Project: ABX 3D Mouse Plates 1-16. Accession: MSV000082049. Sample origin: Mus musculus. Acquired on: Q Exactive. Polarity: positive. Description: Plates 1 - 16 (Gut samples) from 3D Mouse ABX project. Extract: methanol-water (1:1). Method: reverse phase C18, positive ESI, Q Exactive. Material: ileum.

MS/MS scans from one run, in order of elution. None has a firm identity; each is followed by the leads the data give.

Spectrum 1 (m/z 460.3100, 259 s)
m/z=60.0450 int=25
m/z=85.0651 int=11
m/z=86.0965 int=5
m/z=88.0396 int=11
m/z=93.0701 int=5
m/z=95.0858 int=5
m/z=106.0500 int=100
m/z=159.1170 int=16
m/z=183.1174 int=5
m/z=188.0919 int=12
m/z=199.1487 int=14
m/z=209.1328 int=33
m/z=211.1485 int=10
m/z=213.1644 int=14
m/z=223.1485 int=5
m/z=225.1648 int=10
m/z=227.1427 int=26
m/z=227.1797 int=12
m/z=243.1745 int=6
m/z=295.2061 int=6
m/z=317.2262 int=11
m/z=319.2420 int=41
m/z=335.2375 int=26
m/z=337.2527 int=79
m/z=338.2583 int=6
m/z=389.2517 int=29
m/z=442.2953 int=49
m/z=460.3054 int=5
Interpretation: Small ions: 159.1170 C12H15+, 106.0500 C3H8NO3+, 95.0858 C7H11+, 93.0701 C7H9+, 88.0396 C3H6NO2+, 86.0965 C5H12N+, 85.0651 C5H9O+, 60.0450 C2H6NO+.

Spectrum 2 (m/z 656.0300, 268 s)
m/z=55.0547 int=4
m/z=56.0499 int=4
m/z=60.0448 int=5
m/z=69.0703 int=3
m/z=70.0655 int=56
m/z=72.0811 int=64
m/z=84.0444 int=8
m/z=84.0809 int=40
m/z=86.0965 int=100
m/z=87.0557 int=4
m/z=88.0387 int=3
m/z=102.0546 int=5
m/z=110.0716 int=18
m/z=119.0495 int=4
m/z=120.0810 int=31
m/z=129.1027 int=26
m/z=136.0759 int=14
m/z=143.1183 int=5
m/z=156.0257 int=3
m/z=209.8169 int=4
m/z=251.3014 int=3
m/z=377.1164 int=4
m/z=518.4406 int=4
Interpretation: Small ions: 136.0759 C8H10NO+, 120.0810 C8H10N+, 110.0716 C5H8N3+, 102.0546 C4H8NO2+, 86.0965 C5H12N+, 84.0809 C5H10N+, 84.0444 C4H6NO+, 72.0811 C4H10N+, 70.0655 C4H8N+, 60.0448 C2H6NO+.

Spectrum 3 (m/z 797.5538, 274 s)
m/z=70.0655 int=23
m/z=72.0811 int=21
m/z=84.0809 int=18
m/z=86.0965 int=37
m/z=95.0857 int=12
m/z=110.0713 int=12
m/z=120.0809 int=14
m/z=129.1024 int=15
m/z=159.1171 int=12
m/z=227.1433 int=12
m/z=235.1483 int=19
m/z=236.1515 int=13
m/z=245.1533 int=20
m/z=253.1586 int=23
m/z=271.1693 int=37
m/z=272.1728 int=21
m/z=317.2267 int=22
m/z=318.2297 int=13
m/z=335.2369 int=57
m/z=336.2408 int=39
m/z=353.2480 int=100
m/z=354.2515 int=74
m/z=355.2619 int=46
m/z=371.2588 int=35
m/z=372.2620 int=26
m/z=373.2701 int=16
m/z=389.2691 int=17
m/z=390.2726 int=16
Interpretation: Small ions: 159.1171 C12H15+, 120.0809 C8H10N+, 110.0713 C5H8N3+, 95.0857 C7H11+, 86.0965 C5H12N+, 84.0809 C5H10N+, 72.0811 C4H10N+, 70.0655 C4H8N+.

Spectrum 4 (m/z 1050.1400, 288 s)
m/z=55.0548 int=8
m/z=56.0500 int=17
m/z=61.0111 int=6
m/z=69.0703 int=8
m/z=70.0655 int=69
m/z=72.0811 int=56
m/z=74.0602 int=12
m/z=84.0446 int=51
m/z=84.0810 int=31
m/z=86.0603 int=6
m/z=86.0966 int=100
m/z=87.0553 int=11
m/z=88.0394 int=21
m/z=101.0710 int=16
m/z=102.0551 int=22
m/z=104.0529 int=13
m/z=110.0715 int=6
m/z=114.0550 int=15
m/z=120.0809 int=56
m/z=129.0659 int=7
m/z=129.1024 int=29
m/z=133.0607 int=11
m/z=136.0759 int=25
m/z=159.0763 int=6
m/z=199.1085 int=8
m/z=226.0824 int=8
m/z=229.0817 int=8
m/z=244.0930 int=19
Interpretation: Small ions: 159.0763 C6H11N2O3+, 136.0759 C8H10NO+, 129.0659 C5H9N2O2+, 120.0809 C8H10N+, 114.0550 C5H8NO2+, 110.0715 C5H8N3+, 102.0551 C4H8NO2+, 101.0710 C4H9N2O+, 88.0394 C3H6NO2+, 87.0553 C3H7N2O+, 86.0966 C5H12N+, 86.0603 C4H8NO+, 84.0810 C5H10N+, 84.0446 C4H6NO+, 74.0602 C3H8NO+, 72.0811 C4H10N+, 70.0655 C4H8N+, 69.0703 C5H9+, 56.0500 C3H6N+, 55.0548 C4H7+.

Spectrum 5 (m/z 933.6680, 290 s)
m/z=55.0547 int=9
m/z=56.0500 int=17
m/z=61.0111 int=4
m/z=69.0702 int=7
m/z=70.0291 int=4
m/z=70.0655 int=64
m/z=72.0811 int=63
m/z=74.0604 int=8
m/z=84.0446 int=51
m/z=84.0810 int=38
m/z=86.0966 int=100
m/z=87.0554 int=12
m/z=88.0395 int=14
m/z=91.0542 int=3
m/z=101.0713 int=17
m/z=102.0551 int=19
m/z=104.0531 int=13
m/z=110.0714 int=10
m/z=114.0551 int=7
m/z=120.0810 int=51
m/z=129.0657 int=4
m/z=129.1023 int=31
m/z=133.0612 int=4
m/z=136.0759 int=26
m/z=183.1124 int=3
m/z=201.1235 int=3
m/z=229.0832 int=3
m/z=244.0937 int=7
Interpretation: Small ions: 136.0759 C8H10NO+, 120.0810 C8H10N+, 114.0551 C5H8NO2+, 110.0714 C5H8N3+, 102.0551 C4H8NO2+, 101.0713 C4H9N2O+, 88.0395 C3H6NO2+, 87.0554 C3H7N2O+, 86.0966 C5H12N+, 84.0810 C5H10N+, 84.0446 C4H6NO+, 74.0604 C3H8NO+, 72.0811 C4H10N+, 70.0655 C4H8N+, 69.0702 C5H9+, 56.0500 C3H6N+, 55.0547 C4H7+.

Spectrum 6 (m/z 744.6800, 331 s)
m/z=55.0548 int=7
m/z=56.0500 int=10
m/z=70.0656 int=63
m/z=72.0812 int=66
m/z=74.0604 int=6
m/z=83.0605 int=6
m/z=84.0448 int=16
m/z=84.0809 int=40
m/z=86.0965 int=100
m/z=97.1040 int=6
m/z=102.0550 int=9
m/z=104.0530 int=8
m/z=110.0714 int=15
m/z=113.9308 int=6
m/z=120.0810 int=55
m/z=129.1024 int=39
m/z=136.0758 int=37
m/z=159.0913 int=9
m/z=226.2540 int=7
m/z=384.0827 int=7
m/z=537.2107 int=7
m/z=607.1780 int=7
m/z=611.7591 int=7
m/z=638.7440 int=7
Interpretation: Small ions: 159.0913 C10H11N2+, 136.0758 C8H10NO+, 120.0810 C8H10N+, 110.0714 C5H8N3+, 102.0550 C4H8NO2+, 86.0965 C5H12N+, 84.0809 C5H10N+, 84.0448 C4H6NO+, 83.0605 C4H7N2+, 74.0604 C3H8NO+, 72.0812 C4H10N+, 70.0656 C4H8N+, 56.0500 C3H6N+, 55.0548 C4H7+.
